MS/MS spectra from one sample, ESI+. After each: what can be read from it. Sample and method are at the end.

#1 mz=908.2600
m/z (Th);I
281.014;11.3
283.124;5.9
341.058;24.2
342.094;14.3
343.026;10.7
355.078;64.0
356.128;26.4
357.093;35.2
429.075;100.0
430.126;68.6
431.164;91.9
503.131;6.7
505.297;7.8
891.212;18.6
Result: Likely siloxane background ion. This scan alone may not settle the call. RT = 24.2 min

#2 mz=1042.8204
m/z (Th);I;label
120.966;24.3;
282.280;4.8;C18H36NO+
310.311;100.0;C20H40NO+
402.238;14.2;
403.242;7.5;
430.270;7.3;
431.275;4.2;C33H35+
491.257;5.9;
492.258;5.4;
662.558;7.8;
732.504;4.8;
733.519;4.5;C43H74O7P+
760.535;10.5;
1024.752;5.0;
Result: Ion formula probably C63H113NO8P+. RT = 24.2 min

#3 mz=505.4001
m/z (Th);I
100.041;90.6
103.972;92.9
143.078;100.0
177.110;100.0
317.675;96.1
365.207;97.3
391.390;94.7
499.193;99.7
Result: Ion formula probably C30H53N2O4+. This scan alone may not settle the call. RT = 24.3 min

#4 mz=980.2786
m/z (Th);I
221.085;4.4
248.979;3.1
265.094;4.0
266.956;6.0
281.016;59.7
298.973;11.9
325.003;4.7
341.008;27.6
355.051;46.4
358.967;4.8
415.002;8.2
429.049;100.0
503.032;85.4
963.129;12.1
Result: Likely siloxane background ion. This scan alone may not settle the call. RT = 24.5 min

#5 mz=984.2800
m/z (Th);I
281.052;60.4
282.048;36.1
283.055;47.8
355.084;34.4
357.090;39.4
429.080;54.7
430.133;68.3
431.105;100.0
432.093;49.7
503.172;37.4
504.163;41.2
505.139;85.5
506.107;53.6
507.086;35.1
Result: Likely siloxane background ion. This scan alone may not settle the call. RT = 24.5 min

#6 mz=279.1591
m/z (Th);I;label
149.024;100.0;C8H5O3+ (loss of C8H18O)
279.155;3.2;
Result: C16H23O4+; most likely C16H22O4 as [M+H]+. No structure assigned. Class: Benzene and substituted derivatives. RT = 24.6 min.
Possible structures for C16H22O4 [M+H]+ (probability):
  Dibutyl phthalate, CCCCOC(=O)c1ccccc1C(=O)OCCCC 0.30
  Diisobutyl phthalate, CC(C)COC(=O)c1ccccc1C(=O)OCC(C)C 0.07
  Octyl hydrogen phthalate, CCCCCCCCOC(=O)c1ccccc1C(=O)O 0.07
  other 0.56

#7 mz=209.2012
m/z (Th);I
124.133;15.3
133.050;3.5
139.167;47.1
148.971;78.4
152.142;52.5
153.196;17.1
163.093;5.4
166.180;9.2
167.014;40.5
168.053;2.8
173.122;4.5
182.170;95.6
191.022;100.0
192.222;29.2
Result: The ion is C13H25N2+. This scan alone may not settle the call. RT = 24.6 min

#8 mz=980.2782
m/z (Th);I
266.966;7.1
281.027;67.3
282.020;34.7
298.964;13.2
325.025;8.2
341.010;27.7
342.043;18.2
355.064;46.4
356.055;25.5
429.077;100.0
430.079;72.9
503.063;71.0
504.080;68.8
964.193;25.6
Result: Likely siloxane background ion. This scan alone may not settle the call. RT = 24.7 min

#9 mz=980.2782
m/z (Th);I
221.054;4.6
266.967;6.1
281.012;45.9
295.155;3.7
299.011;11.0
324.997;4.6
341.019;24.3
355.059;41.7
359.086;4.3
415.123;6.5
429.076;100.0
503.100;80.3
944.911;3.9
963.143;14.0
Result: Likely siloxane background ion. This scan alone may not settle the call. RT = 24.7 min

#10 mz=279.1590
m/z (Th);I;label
149.024;100.0;C8H5O3+ (loss of C8H18O)
279.156;4.4;
Result: C16H23O4+; most likely C16H22O4 as [M+H]+. No structure assigned. RT = 24.8 min.
Possible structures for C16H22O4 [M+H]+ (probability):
  Octyl hydrogen phthalate, CCCCCCCCOC(=O)c1ccccc1C(=O)O 0.28
  Dibutyl phthalate, CCCCOC(=O)c1ccccc1C(=O)OCCCC 0.07
  Diisobutyl phthalate, CC(C)COC(=O)c1ccccc1C(=O)OCC(C)C 0.06
  other 0.59

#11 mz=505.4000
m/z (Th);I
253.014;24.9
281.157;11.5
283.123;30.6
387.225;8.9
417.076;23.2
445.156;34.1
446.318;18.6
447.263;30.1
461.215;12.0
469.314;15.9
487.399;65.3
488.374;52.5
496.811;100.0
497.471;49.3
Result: Ion formula probably C30H53N2O4+. This scan alone may not settle the call. Much of the strong signal is not assigned to this ion. RT = 24.8 min

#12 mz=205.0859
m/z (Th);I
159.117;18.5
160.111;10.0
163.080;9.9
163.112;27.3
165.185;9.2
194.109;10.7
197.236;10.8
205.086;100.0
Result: Ion formula probably C12H13O3+. This scan alone may not settle the call. RT = 24.8 min

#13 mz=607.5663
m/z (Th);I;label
95.086;32.1;C7H11+
96.089;1.8;
97.101;16.7;C7H13+
109.101;23.7;C8H13+
111.117;10.0;C8H15+
123.117;15.6;C9H15+
125.133;2.5;C9H17+
137.133;8.4;C10H17+
151.149;3.3;C11H19+
165.164;2.0;C12H21+
249.259;4.8;C18H33+
267.269;16.8;C18H35O+
268.273;2.7;
607.568;100.0;C39H75O4+ (precursor)
Result: The ion is C39H75O4+. Class: Glycerolipids. RT = 24.9 min

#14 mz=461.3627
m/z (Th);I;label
149.024;100.0;C8H5O3+
167.034;2.4;
255.121;2.5;
461.358;2.5;
Result: C29H49O4+; most likely C29H48O4 as [M+H]+. No structure assigned. Class: Benzene and substituted derivatives. RT = 24.9 min.
Possible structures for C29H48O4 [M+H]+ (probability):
  1-O-decyl 2-O-undecyl benzene-1,2-dicarboxylate, CCCCCCCCCCCOC(=O)c1ccccc1C(=O)OCCCCCCCCCC 0.16
  2-henicosoxycarbonylbenzoic acid, CCCCCCCCCCCCCCCCCCCCCOC(=O)c1ccccc1C(=O)O 0.10
  2-O-heptan-2-yl 1-O-tetradecyl benzene-1,2-dicarboxylate, CCCCCCCCCCCCCCOC(=O)c1ccccc1C(=O)OC(C)CCCCC 0.03
  other 0.71

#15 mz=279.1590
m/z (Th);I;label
149.024;100.0;C8H5O3+ (loss of C8H18O)
279.156;3.3;
Result: C16H23O4+; most likely C16H22O4 as [M+H]+. No structure assigned. Class: Benzene and substituted derivatives. RT = 24.9 min.
Possible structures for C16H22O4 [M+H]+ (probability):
  Dibutyl phthalate, CCCCOC(=O)c1ccccc1C(=O)OCCCC 0.30
  Octyl hydrogen phthalate, CCCCCCCCOC(=O)c1ccccc1C(=O)O 0.07
  Diisobutyl phthalate, CC(C)COC(=O)c1ccccc1C(=O)OCC(C)C 0.06
  other 0.57

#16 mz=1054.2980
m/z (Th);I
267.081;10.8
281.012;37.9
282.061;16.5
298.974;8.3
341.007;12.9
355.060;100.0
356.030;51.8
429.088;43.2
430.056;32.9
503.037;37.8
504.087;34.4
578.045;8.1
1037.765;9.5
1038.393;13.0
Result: Likely siloxane background ion. This scan alone may not settle the call. RT = 25.0 min

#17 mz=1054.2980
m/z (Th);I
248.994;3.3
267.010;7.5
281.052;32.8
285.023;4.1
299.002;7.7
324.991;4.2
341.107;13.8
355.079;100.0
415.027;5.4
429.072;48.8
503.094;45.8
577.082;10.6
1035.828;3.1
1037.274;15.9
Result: Likely siloxane background ion. This scan alone may not settle the call. RT = 25.0 min

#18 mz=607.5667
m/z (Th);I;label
95.085;48.6;C7H11+
97.101;23.3;C7H13+
109.101;34.6;C8H13+
111.117;13.8;C8H15+
123.117;23.3;C9H15+
125.133;3.3;C9H17+
137.133;11.1;C10H17+
151.149;4.3;C11H19+
165.164;2.2;C12H21+
193.196;2.0;C14H25+
249.258;5.3;C18H33+
267.269;14.0;C18H35O+
495.268;4.5;
607.568;100.0;C39H75O4+ (precursor)
Result: The ion is C39H75O4+. Class: Glycerolipids. RT = 25.0 min

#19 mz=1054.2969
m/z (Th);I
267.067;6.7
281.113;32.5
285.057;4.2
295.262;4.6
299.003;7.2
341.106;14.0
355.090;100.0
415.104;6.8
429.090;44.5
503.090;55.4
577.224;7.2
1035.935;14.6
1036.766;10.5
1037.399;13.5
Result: Likely siloxane background ion. This scan alone may not settle the call. RT = 25.2 min

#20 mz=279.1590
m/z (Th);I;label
149.024;100.0;C8H5O3+ (loss of C8H18O)
Result: C16H23O4+; most likely C16H22O4 as [M+H]+. No structure assigned. RT = 25.2 min.
Possible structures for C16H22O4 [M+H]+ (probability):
  Dibutyl phthalate, CCCCOC(=O)c1ccccc1C(=O)OCCCC 0.30
  Octyl hydrogen phthalate, CCCCCCCCOC(=O)c1ccccc1C(=O)O 0.06
  Diisobutyl phthalate, CC(C)COC(=O)c1ccccc1C(=O)OCC(C)C 0.06
  other 0.58

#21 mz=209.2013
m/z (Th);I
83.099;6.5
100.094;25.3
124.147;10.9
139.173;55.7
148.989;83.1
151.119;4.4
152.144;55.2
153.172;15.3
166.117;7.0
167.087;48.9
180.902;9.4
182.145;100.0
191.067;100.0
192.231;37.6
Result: The ion is C13H25N2+. This scan alone may not settle the call. RT = 25.3 min

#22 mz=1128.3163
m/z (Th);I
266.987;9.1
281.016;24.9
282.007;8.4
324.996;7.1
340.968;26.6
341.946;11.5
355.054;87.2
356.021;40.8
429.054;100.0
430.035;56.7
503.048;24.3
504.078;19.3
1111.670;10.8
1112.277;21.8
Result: Likely siloxane background ion. This scan alone may not settle the call. RT = 25.4 min

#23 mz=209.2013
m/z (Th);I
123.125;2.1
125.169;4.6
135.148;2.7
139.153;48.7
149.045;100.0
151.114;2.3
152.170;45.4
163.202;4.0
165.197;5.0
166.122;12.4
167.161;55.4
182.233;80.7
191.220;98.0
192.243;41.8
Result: The ion is C13H25N2+. This scan alone may not settle the call. RT = 25.5 min

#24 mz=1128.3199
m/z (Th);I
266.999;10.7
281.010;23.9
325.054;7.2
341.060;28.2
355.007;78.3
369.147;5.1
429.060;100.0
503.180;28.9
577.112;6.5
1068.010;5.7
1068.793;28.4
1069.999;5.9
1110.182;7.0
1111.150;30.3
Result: Likely siloxane background ion. This scan alone may not settle the call. RT = 25.5 min

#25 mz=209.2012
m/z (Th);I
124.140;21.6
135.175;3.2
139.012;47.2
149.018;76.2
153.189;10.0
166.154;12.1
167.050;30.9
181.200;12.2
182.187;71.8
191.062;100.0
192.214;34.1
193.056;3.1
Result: The ion is C13H25N2+. This scan alone may not settle the call. RT = 25.6 min

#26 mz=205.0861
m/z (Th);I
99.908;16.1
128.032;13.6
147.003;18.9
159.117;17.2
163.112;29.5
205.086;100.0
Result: Ion formula probably C12H13O3+. RT = 25.6 min

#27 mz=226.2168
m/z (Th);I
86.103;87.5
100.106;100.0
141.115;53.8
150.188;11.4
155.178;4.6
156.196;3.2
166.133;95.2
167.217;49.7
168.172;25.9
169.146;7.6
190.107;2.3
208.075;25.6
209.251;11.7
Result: Ion formula probably C14H28NO+. This scan alone may not settle the call. Much of the strong signal is not assigned to this ion. RT = 25.7 min

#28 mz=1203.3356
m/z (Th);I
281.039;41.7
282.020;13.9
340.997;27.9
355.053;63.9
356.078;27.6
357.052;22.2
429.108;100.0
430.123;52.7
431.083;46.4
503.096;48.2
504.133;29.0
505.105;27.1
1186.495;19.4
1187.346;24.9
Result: Likely siloxane background ion. This scan alone may not settle the call. RT = 25.7 min

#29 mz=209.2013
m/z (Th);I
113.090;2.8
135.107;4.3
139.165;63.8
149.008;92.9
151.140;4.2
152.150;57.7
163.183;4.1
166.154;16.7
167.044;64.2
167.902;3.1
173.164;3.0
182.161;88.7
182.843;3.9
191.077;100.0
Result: The ion is C13H25N2+. This scan alone may not settle the call. RT = 25.8 min

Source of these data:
Sample origin: Homo sapiens
Mass spectrometer: LTQ Velos ETD
Sample: method: LC-MS/MS lipidomics, positive mode; clinical group: reference population, no known metabolic disease; material: cerebrospinal fluid
Dataset: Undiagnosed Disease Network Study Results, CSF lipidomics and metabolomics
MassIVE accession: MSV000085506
